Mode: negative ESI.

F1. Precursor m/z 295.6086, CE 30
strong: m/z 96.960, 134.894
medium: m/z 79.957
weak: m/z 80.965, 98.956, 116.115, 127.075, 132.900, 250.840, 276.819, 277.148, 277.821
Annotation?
Reads as inorganic or metal-containing ion. It comes off at 5.4 min.

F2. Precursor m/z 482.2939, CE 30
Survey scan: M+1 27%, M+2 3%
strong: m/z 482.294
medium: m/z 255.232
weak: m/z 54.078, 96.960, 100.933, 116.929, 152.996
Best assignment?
Tentative formulas, best first: C26H44NO5S- (49% of fragment height). It comes off at 5.4 min.

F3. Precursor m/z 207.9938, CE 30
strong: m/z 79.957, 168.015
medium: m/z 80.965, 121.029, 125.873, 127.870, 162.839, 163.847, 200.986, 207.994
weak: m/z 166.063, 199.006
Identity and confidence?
Reads as inorganic or metal-containing ion. This scan alone may not settle the call. It comes off at 5.4 min.

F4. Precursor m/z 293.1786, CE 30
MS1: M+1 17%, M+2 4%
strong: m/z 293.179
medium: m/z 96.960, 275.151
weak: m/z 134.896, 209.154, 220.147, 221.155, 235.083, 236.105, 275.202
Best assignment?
Likely formula C14H30O4S ([M-H]-, ion C14H29O4S-). It comes off at 5.4 min.

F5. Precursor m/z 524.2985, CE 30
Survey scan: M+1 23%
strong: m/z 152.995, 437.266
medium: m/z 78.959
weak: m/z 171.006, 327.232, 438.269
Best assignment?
A weak lead: LPS 18:0, C24H48NO9P, [M-H]-. It comes off at 5.4 min.
Assigned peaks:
- 78.959: O3P-
- 152.995: C3H6O5P-
- 437.266: C21H42O7P-

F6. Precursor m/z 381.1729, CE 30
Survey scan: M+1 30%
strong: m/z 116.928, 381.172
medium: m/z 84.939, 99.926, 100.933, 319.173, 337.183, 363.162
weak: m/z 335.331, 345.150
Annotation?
Probably not a sample metabolite as such: chromium adduct ion, CrC18H33O5-. It comes off at 5.4 min.

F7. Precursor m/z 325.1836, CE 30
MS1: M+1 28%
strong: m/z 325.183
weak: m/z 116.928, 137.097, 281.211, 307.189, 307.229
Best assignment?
Best ion formula, uncertain: C18H29O3S-. It comes off at 5.4 min.

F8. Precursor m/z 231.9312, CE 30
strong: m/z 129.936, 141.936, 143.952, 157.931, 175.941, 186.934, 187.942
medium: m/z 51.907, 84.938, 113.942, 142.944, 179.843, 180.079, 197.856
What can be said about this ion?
Reads as inorganic or metal-containing ion. It comes off at 5.4 min.

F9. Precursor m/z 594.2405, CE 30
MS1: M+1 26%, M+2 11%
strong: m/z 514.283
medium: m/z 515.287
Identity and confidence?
Likely formula C26H45NO10S2 ([M-H]-, ion C26H44NO10S2-). It comes off at 5.4 min.
Assigned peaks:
- 514.283: C26H44NO7S-
Candidates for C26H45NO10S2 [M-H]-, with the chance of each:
- CC(CCC(=O)NCCS(=O)(=O)O)C1CCC2C3C(OS(=O)(=O)O)CC4CC(O)CCC4(C)C3CC(O)C12C (0.12)
- CC(CCC(=O)NCCS(=O)(=O)O)C1CCC2C3C(OS(=O)(=O)O)C(O)C4CC(O)CCC4(C)C3CCC12C (0.10)
- 3-Sulfocholyltaurine, CC(CCC(=O)NCCS(=O)(=O)O)C1CCC2C3C(O)CC4CC(OS(=O)(=O)O)CCC4(C)C3CC(O)C12C (0.10)
- none of these (0.68)

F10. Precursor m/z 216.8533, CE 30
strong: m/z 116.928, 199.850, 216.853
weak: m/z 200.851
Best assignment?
Reads as inorganic or metal-containing ion. It comes off at 5.4 min.

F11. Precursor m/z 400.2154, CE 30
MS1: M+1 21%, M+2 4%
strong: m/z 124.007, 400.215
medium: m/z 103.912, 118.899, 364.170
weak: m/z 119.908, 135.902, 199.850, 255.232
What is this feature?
Best ion formula, uncertain: C20H34NO5S-. Class: Fatty Acyls. It comes off at 5.4 min.
Assigned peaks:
- 124.007: C2H6NO3S-
- 364.170: C20H28O4S-•
- 400.215: C20H34NO5S- (precursor)

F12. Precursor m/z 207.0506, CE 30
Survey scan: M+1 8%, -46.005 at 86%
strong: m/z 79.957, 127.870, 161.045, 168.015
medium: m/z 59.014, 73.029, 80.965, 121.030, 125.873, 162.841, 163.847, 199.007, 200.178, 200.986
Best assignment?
Ion formula C7H11O7-; adduct and structure open. Some main peaks are unassigned, so the spectrum may be mixed. It comes off at 5.4 min.

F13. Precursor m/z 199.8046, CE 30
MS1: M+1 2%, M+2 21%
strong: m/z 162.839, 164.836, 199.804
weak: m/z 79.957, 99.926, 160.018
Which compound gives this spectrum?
Reads as inorganic or metal-containing ion. This scan alone may not settle the call. It comes off at 5.4 min.

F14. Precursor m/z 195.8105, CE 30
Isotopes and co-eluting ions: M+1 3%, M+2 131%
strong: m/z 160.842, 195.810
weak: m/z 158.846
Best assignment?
Reads as inorganic or metal-containing ion. This scan alone may not settle the call. It comes off at 5.4 min.

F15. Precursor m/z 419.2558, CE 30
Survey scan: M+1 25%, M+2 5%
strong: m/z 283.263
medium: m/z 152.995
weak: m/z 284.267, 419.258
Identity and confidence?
Tentatively CPA(18:0/0:0), CCCCCCCCCCCCCCCCCC(=O)OCC1COP(=O)(O)O1 or a related isomer (C21H41O6P, [M-H]-). It comes off at 5.4 min.
Assigned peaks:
- 152.995: C3H6O5P-
- 283.263: C18H35O2-
- 419.258: C21H40O6P- (precursor)
Candidates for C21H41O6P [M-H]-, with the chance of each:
- CPA(18:0/0:0), CCCCCCCCCCCCCCCCCC(=O)OCC1COP(=O)(O)O1 (0.59)
- none of these (0.41)

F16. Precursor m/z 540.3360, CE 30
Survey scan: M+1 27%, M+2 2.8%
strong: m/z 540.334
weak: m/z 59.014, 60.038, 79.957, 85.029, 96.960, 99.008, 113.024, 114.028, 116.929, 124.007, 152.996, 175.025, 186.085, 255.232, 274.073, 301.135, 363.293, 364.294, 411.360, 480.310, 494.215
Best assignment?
By mass alone: 113.024 C5H5O3-, 99.008 C4H3O3-, 85.029 C4H5O2-, 59.014 C2H3O2-. Commonly read as 113.024 (hexuronic acid or hexose fragment), though other structures fit. It comes off at 5.4 min.

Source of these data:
Organism: Mus musculus
Mass spectrometer: Thermo Orbitrap Exploris 120
Treatment: sodium fluoride (gavage)
Extract: 80% methanol-water
Strain: C57BL/6J
Time: 8 weeks
Material: ileal contents
Dose: 12 mg/kg
Data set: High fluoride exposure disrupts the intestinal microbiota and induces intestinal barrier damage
